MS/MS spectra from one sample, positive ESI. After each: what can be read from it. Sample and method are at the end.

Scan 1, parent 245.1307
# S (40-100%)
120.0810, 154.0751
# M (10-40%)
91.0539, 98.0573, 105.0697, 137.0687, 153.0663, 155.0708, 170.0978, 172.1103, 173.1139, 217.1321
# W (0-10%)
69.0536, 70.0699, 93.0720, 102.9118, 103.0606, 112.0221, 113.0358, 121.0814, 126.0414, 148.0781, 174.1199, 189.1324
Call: [M+H]+ of C14H16N2O2; probably cyclo(L-Phe-D-Pro), O=C1NC(Cc2ccccc2)C(=O)N2CCCC12 or a near isomer. Likely class: Carboxylic acids and derivatives. tR 2.5 min.
Peak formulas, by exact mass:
  m/z 217.1321 C13H17N2O+ (loss of CO)
  m/z 172.1103 C12H14N+ (loss of C2H3NO2)
  m/z 170.0978 C12H12N+ (loss of C2H5NO2)
  m/z 153.0663 C7H9N2O2+ (loss of C7H8)
  m/z 120.0810 C8H10N+
  m/z 113.0358 C4H5N2O2+
  m/z 105.0697 C8H9+
  m/z 91.0539 C7H7+
Chance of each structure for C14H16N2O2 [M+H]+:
  cyclo(L-Phe-D-Pro), O=C1NC(Cc2ccccc2)C(=O)N2CCCC12, p=81%
  something else, p=19%

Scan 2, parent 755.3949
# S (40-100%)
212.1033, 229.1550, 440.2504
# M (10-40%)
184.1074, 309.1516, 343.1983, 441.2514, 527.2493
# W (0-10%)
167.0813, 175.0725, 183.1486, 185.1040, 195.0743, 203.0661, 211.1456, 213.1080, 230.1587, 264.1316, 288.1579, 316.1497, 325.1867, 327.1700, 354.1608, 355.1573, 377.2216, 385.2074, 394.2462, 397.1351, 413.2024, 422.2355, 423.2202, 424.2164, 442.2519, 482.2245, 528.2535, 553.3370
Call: Likely formula C33H54N8O12 ([M+H]+, ion C33H55N8O12+). tR 2.6 min.
Peak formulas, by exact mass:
  m/z 229.1550 C11H21N2O3+
  m/z 212.1033 C9H14N3O3+
  m/z 184.1074 C8H14N3O2+
  m/z 167.0813 C8H11N2O2+

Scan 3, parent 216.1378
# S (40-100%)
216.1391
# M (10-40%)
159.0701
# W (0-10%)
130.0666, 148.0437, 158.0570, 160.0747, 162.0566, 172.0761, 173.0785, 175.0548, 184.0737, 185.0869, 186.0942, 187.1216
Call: Ion formula probably C14H18NO+. A better scan would help confirm this. tR 3.3 min.

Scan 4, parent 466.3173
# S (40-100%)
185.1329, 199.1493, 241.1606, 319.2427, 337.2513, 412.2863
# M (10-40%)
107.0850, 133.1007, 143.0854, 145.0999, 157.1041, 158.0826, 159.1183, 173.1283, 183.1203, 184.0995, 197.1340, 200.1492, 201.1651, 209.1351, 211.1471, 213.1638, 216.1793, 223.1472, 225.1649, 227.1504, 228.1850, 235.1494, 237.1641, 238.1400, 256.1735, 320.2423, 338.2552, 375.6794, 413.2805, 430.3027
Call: [M+H]+ of C26H43NO6, probably glycocholic acid, CC(CCC(=O)NCC(=O)O)C1CCC2C3C(O)CC4CC(O)CCC4(C)C3CC(O)C12C. tR 3.6 min.
Peak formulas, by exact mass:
  m/z 412.2863 C26H38NO3+ (loss of 3 H2O)
  m/z 337.2513 C24H33O+
  m/z 320.2423 C16H34NO5+
  m/z 319.2427 C24H31+
  m/z 241.1606 C17H21O+
  m/z 237.1641 C18H21+
  m/z 235.1494 C18H19+
  m/z 225.1649 C17H21+
  m/z 223.1472 C17H19+
  m/z 213.1638 C16H21+
  m/z 211.1471 C16H19+
  m/z 201.1651 C15H21+
  m/z 199.1493 C15H19+
  m/z 197.1340 C15H17+
  m/z 185.1329 C14H17+
  m/z 159.1183 C12H15+
  m/z 158.0826 C7H12NO3+ from *C(C)CCC(=O)NCC(=O)O
  m/z 145.0999 C11H13+
  m/z 143.0854 C11H11+
  m/z 133.1007 C10H13+
  m/z 107.0850 C8H11+
Chance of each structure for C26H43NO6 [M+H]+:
  glycocholic acid, CC(CCC(=O)NCC(=O)O)C1CCC2C3C(O)CC4CC(O)CCC4(C)C3CC(O)C12C, p=77%
  CC(CCC(=O)NCC(=O)O)C1CCC2C3(O)CCC4CC(O)CCC4(C)C3CC(O)C12C, p=5%
  something else, p=18%

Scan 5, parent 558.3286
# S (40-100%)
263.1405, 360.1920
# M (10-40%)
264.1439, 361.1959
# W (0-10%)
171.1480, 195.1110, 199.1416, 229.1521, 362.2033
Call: [M+H]+ of C29H43N5O6; probably CC(C)C(N)C(=O)NC(C(=O)N1CCCC1C(=O)N1CCCC1C(=O)NC(Cc1ccccc1)C(=O)O)C(C)C or a near isomer. Likely class: Polypeptides. tR 2.7 min.
Chance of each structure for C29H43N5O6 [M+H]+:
  CC(C)C(N)C(=O)NC(C(=O)N1CCCC1C(=O)N1CCCC1C(=O)NC(Cc1ccccc1)C(=O)O)C(C)C, p=78%
  something else, p=22%

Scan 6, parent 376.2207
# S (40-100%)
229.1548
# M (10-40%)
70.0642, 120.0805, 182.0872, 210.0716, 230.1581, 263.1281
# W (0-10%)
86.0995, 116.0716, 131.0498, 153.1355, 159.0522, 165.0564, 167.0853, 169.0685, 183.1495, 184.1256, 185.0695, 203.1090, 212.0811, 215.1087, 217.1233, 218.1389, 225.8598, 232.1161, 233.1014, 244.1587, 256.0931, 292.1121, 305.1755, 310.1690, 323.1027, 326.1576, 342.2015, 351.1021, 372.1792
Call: Ion formula probably C20H30N3O4+. tR 2.7 min.
Peak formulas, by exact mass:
  m/z 305.1755 C18H25O4+ (loss of C2H5N3)
  m/z 263.1281 C15H19O4+
  m/z 229.1548 C11H21N2O3+
  m/z 218.1389 C10H20NO4+
  m/z 217.1233 C14H17O2+
  m/z 215.1087 C14H15O2+
  m/z 203.1090 C13H15O2+
  m/z 185.0695 C11H9N2O+
  m/z 183.1495 C10H19N2O+
  m/z 167.0853 C13H11+
  m/z 165.0564 C9H9O3+
  m/z 131.0498 C9H7O+
  m/z 120.0805 C8H10N+
  m/z 116.0716 C5H10NO2+
  m/z 70.0642 C4H8N+
Chance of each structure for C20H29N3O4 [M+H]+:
  Phe-Pro-Ile, CCC(C)C(NC(=O)C1CCCN1C(=O)C(N)Cc1ccccc1)C(=O)O, p=33%
  CC(C)C(NC(=O)C1CCN(C(=O)C(N)Cc2ccccc2)CC1)C(=O)O, p=8%
  something else, p=59%

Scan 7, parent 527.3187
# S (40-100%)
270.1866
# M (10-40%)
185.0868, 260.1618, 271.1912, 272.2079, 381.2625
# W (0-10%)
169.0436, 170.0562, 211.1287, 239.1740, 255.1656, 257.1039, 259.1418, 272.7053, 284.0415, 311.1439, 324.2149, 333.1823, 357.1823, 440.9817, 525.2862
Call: Ion formula probably C26H48NaO9+. Some main peaks are unassigned, so the spectrum may be mixed. tR 4.4 min.

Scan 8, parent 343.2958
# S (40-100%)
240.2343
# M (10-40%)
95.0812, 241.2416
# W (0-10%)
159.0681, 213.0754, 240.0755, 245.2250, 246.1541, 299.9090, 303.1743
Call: Ion formula probably C19H39N2O3+. Likely class: Carboxylic acids and derivatives. tR 3.8 min.
Peak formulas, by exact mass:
  m/z 240.2343 C15H30NO+

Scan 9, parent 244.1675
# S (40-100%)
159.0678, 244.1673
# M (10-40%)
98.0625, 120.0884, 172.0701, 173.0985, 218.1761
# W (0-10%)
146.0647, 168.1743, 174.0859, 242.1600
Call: [M+H]+ of C16H21NO; a weak lead is HHQ, CCCCCCCc1cc(=O)c2ccccc2[nH]1 or something close to it. tR 3.2 min.
Chance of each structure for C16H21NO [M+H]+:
  HHQ, CCCCCCCc1cc(=O)c2ccccc2[nH]1, p=44%
  2-(5-methylhexyl)-1H-quinolin-4-one, CC(C)CCCCc1cc(=O)c2ccccc2[nH]1, p=4%
  something else, p=52%

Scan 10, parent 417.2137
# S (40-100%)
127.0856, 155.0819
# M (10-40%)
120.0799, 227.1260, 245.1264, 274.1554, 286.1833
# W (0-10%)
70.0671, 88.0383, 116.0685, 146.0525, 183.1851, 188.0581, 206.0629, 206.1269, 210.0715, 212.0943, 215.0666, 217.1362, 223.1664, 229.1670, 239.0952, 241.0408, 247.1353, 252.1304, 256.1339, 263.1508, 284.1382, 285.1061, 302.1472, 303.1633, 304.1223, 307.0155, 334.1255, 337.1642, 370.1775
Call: Ion formula probably C21H29N4O5+. A better scan would help confirm this. tR 2.5 min.
Peak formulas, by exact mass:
  m/z 370.1775 C20H24N3O4+ (loss of CH5NO)
  m/z 337.1642 C19H21N4O2+ (loss of C2H8O3)
  m/z 302.1472 C16H20N3O3+
  m/z 286.1833 C18H24NO2+
  m/z 284.1382 C16H18N3O2+
  m/z 274.1554 C15H20N3O2+
  m/z 263.1508 C13H19N4O2+
  m/z 256.1339 C16H18NO2+
  m/z 239.0952 C13H11N4O+
  m/z 229.1670 C10H21N4O2+
  m/z 227.1260 C12H19O4+
  m/z 223.1664 C9H23N2O4+
  m/z 217.1362 C13H17N2O+
  m/z 215.0666 C8H11N2O5+
  m/z 183.1851 C11H23N2+
  m/z 155.0819 C7H11N2O2+
  m/z 127.0856 C6H11N2O+
  m/z 120.0799 C8H10N+
  m/z 88.0383 C3H6NO2+
Chance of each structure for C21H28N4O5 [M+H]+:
  NC(Cc1ccccc1)C(=O)N1CCCC1C(=O)NCC(=O)N1CCCC1C(=O)O, p=23%
  NCC(=O)N1CCCC1C(=O)NC(Cc1ccccc1)C(=O)N1CCCC1C(=O)O (in silico), p=5%
  something else, p=72%

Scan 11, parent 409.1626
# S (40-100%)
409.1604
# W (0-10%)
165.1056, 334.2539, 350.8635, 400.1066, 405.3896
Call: The ion is C22H26NaO6+. Another ion of the same compound would help confirm this. tR 4.0 min.

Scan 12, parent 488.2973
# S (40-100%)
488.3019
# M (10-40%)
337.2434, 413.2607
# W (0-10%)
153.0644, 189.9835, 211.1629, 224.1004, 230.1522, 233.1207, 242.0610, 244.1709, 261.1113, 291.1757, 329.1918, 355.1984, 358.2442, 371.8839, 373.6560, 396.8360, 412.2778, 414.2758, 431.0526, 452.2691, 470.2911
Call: The ion is C26H43NNaO6+. A better scan would help confirm this. tR 3.6 min.
Peak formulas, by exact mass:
  m/z 488.3019 C26H43NNaO6+ precursor
  m/z 470.2911 C26H41NNaO5+ (loss of H2O)
  m/z 329.1918 C15H30NaO6+
  m/z 244.1709 C16H22NO+

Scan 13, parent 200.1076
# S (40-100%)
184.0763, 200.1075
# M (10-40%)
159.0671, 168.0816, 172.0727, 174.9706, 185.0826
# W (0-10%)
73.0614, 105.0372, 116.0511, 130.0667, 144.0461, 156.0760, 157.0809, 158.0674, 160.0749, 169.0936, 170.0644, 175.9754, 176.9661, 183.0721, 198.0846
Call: Probably not a sample metabolite as such: calcium adduct ion, CaC9H20O2+. tR 2.8 min.

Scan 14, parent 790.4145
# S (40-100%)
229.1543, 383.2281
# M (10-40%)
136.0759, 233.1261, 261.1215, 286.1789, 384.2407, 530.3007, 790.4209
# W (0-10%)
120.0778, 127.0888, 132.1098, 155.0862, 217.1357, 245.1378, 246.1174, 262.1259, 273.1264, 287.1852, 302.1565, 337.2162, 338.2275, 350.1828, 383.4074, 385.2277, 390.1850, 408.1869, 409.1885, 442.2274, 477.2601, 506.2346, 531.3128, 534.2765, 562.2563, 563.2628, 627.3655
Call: [M+H]+ of C41H55N7O9; a weak lead is CCC(C)C(NC(=O)C1CCCN1C(=O)CNC(=O)C1CCCN1C(=O)C(Cc1ccccc1)NC(=O)C1CCCN1C(=O)C(N)Cc1ccc(O)cc1)C(=O)O or something close to it. tR 3.0 min.
Peak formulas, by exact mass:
  m/z 790.4209 C41H56N7O9+ precursor
  m/z 229.1543 C11H21N2O3+
  m/z 217.1357 C13H17N2O+
  m/z 155.0862 C12H11+
  m/z 136.0759 C8H10NO+
  m/z 120.0778 C3H10N3O2+
Chance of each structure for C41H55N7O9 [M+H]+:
  CCC(C)C(NC(=O)C1CCCN1C(=O)CNC(=O)C1CCCN1C(=O)C(Cc1ccccc1)NC(=O)C1CCCN1C(=O)C(N)Cc1ccc(O)cc1)C(=O)O, p=58%
  CC(C)CC(NC(=O)C1CCCN1C(=O)CNC(=O)C1CCCN1C(=O)C(Cc1ccccc1)NC(=O)C1CCCN1C(=O)C(N)Cc1ccc(O)cc1)C(=O)O (in silico), p=3%
  something else, p=39%

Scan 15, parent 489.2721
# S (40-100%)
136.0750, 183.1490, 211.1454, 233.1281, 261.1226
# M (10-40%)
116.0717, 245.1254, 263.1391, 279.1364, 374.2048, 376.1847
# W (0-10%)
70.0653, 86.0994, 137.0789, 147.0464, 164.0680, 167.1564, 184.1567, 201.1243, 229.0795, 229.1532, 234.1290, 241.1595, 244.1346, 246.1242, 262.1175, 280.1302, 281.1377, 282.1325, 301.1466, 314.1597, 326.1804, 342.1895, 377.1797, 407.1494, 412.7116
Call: Likely formula C25H36N4O6 ([M+H]+, ion C25H37N4O6+). A better scan would help confirm this. tR 2.5 min.
Peak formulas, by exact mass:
  m/z 377.1797 C18H25N4O5+
  m/z 376.1847 C19H26N3O5+
  m/z 374.2048 C20H28N3O4+
  m/z 263.1391 C14H19N2O3+
  m/z 262.1175 C13H16N3O3+
  m/z 245.1254 C9H17N4O4+
  m/z 244.1346 C15H18NO2+
  m/z 233.1281 C13H17N2O2+
  m/z 229.1532 C11H21N2O3+
  m/z 211.1454 C11H19N2O2+
  m/z 201.1243 C9H17N2O3+
  m/z 183.1490 C10H19N2O+
  m/z 136.0750 C8H10NO+
  m/z 116.0717 C5H10NO2+
  m/z 70.0653 C4H8N+
Chance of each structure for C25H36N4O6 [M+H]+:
  CC(C)CC(N)C(=O)N1CCCC1C(=O)NC(Cc1ccc(O)cc1)C(=O)N1CCCC1C(=O)O, p=24%
  CCC(C)C(N)C(=O)N1CCCC1C(=O)NC(Cc1ccc(O)cc1)C(=O)N1CCCC1C(=O)O (in silico), p=4%
  something else, p=72%

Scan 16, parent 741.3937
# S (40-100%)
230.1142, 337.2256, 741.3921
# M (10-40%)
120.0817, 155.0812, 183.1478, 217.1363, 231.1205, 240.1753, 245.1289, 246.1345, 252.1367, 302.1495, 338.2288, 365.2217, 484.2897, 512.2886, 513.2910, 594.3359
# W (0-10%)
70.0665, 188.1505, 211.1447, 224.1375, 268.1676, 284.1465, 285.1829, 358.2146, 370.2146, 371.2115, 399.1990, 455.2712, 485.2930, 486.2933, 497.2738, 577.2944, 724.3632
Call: [M+H]+ of C36H52N8O9; a weak lead is CCC(C)C(NC(=O)C1CCCN1C(=O)CNC(=O)C1CCCN1C(=O)C(N)Cc1ccccc1)C(=O)N1CCCC1C(=O)NC(CC(N)=O)C(=O)O or something close to it. tR 2.7 min.
Peak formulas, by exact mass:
  m/z 741.3921 C36H53N8O9+ precursor
  m/z 724.3632 C36H50N7O9+ (loss of NH3)
  m/z 211.1447 C11H19N2O2+
  m/z 188.1505 C7H18N5O+
  m/z 155.0812 C7H11N2O2+
  m/z 120.0817 C8H10N+
  m/z 70.0665 C4H8N+
Chance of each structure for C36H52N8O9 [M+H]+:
  CCC(C)C(NC(=O)C1CCCN1C(=O)CNC(=O)C1CCCN1C(=O)C(N)Cc1ccccc1)C(=O)N1CCCC1C(=O)NC(CC(N)=O)C(=O)O, p=62%
  CC(C)CC(NC(=O)C1CCCN1C(=O)CNC(=O)C1CCCN1C(=O)C(N)Cc1ccccc1)C(=O)N1CCCC1C(=O)NC(CC(N)=O)C(=O)O (in silico), p=3%
  something else, p=35%

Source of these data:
Sample origin: Pseudomonas aeruginosa
Acquired on: microTOF LC
Run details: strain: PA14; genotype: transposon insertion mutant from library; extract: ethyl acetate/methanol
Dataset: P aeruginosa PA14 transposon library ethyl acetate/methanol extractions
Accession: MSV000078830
